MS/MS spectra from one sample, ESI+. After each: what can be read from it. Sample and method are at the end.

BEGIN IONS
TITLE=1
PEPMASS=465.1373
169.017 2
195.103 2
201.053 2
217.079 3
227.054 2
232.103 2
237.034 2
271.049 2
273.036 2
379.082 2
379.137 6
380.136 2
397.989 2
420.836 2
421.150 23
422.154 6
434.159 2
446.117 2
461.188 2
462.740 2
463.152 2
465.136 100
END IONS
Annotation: Ion formula probably C20H26NaO11+. A better scan would help confirm this. tR 3.2 min.

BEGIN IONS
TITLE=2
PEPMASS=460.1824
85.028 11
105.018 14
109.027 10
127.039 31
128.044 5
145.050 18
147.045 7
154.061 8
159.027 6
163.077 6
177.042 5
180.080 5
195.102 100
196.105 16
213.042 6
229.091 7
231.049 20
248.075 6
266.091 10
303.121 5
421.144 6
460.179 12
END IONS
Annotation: Ion formula probably C20H30NO11+. Another ion of the same compound would help confirm this. Estimated probability 0.90. tR 3.3 min.

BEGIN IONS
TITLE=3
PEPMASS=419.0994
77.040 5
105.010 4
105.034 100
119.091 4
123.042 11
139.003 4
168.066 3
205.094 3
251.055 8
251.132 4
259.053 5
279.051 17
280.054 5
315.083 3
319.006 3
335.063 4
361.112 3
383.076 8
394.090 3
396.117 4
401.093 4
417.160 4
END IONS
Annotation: The ion is C20H19O10+. Class: Organooxygen compounds. A better scan would help confirm this. Estimated probability 0.96. tR 3.2 min.

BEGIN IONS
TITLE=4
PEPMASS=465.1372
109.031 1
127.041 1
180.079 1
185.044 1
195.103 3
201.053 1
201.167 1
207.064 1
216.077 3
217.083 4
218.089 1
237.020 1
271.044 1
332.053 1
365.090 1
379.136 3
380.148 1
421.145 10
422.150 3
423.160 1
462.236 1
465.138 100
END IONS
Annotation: The ion is C20H26NaO11+. Another ion of the same compound would help confirm this. tR 3.3 min.

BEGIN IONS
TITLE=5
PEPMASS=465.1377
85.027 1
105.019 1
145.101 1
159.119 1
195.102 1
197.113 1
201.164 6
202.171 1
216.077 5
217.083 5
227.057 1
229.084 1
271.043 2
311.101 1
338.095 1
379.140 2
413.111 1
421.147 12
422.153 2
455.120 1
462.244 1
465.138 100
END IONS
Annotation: Main product ions: 421.147 C19H26NaO9+, 201.164 C15H21+. C20H26NaO11+; most likely C20H26O11 as [M+Na]+. No structure assigned. Estimated probability 0.79. tR 3.3 min.
Structure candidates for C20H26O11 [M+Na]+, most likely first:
- CC=Cc1cc(OC)c(OC2OC(COC(=O)CC(=O)O)C(O)C(O)C2O)c(OC)c1 (in silico): 16%
- something else: 84%

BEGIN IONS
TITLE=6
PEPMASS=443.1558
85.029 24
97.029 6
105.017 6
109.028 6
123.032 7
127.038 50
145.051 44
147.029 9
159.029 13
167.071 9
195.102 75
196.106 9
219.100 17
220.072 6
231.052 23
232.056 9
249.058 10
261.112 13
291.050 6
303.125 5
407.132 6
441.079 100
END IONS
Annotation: The ion is C20H27O11+. A better scan would help confirm this. tR 3.2 min.

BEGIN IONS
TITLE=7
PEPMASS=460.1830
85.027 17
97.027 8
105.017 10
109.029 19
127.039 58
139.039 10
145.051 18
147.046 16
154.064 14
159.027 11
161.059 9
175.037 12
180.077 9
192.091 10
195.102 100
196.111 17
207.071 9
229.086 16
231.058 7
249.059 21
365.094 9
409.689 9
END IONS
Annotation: Fragments: 195.102 C11H15O3+, 145.051 C6H9O4+, 127.039 C6H7O3+, 109.029 C6H5O2+. Ion formula probably C20H30NO11+. Estimated probability 0.85. tR 3.3 min.

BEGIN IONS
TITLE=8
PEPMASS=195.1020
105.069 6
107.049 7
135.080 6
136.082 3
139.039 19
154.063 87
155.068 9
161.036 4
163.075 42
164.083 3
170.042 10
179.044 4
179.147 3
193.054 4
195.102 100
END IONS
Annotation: The ion is C11H15O3+. Class: Phenols. A better scan would help confirm this. Estimated probability 0.97. tR 3.3 min.

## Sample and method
Sample origin: Citrus sinensis
MS platform: maXis 4G
Preparation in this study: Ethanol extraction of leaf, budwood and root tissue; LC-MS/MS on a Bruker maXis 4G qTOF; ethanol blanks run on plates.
Extract: ethanol
Material: Roots
Setting: orchard grove
Disease rating: 2
Strain: Parson Brown scion
Health: Survivor
Genotype: rootstock Sour Orange
Title: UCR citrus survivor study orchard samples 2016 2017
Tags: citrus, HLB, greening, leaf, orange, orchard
